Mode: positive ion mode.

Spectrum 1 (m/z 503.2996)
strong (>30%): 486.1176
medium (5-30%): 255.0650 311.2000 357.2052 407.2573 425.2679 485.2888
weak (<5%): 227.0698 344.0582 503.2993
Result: Likely formula C29H42O7 ([M+H]+, ion C29H43O7+). Much of the strong signal is not assigned to this ion. Observed at 5.9 min.

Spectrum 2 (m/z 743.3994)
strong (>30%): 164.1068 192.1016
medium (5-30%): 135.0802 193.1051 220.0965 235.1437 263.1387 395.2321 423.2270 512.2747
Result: Fragment formulas: 220.0965 C12H14NO3+, 192.1016 C11H14NO2+, 164.1068 C10H14NO+. Tentative composition C42H55N4O8+. Confidence 0.78. Observed at 5.9 min.

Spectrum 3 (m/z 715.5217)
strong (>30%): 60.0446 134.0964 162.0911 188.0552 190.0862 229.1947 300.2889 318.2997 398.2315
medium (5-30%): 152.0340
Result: Small ions: 134.0964 C9H12N+, 60.0446 C2H6NO+. Formula: undetermined. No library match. Observed at 6.0 min.

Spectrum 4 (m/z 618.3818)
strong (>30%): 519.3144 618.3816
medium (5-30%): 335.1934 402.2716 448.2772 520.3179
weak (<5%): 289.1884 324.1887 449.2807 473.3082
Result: Likely formula C30H53N5O7 ([M+Na]+, ion C30H53N5NaO7+). Class: Peptidomimetics. Confidence 0.79. Observed at 6.0 min.
Chance of each structure for C30H53N5O7 [M+Na]+: Isariin B, CCCCCCC1CC(=O)NCC(=O)NC(C(C)C)C(=O)NC(CC(C)C)C(=O)NC(C)C(=O)NC(C(C)C)C(=O)O1: 18% | CCCCC(C)C1CC(=O)NCC(=O)NC(C(C)C)C(=O)NC(CC(C)C)C(=O)NC(C)C(=O)NC(C(C)C)C(=O)O1: 10% | other: 72%

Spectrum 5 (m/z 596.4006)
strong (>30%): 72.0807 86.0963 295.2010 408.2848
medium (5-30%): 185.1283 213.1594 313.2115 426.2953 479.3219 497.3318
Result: Fragments: 408.2848 C22H38N3O4+, 295.2010 C16H27N2O3+, 86.0963 C5H12N+, 72.0807 C4H10N+. [M+H]+ of C30H53N5O7; a weak lead is Isariin B, CCCCCCC1CC(=O)NCC(=O)NC(C(C)C)C(=O)NC(CC(C)C)C(=O)NC(C)C(=O)NC(C(C)C)C(=O)O1 or something close to it. Class: Peptidomimetics. Confidence 0.51. Observed at 6.0 min.
Chance of each structure for C30H53N5O7 [M+H]+: Isariin B, CCCCCCC1CC(=O)NCC(=O)NC(C(C)C)C(=O)NC(CC(C)C)C(=O)NC(C)C(=O)NC(C(C)C)C(=O)O1: 29% | CCCCC(C)C1CC(=O)NCC(=O)NC(C(C)C)C(=O)NC(CC(C)C)C(=O)NC(C)C(=O)NC(C(C)C)C(=O)O1: 19% | other: 52%

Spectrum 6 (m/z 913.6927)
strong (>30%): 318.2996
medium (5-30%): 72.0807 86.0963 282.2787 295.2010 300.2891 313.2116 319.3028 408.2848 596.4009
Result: Small ions: 86.0963 C5H12N+, 72.0807 C4H10N+. Formula: undetermined. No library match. Observed at 6.0 min.

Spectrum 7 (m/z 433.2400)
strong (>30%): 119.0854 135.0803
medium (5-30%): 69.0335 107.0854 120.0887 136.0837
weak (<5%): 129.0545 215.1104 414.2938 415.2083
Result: Tentative composition C24H34NO6+. The selected precursor is its M+1 isotope peak. Confidence 0.84. Observed at 6.0 min.

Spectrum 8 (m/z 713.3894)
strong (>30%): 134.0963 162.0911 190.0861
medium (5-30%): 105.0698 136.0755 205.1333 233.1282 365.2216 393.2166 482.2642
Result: Tentative composition C41H53N4O7+. Confidence 0.56. Observed at 6.0 min.

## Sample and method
Sample origin: Alternaria
Mass spectrometer: Q Exactive
Study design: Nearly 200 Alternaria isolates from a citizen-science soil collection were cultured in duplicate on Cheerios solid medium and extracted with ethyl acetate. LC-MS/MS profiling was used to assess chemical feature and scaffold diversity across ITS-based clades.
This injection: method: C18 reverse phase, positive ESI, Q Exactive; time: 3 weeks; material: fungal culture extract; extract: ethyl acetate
Dataset: Chemical and Genetic Fungal Diversity
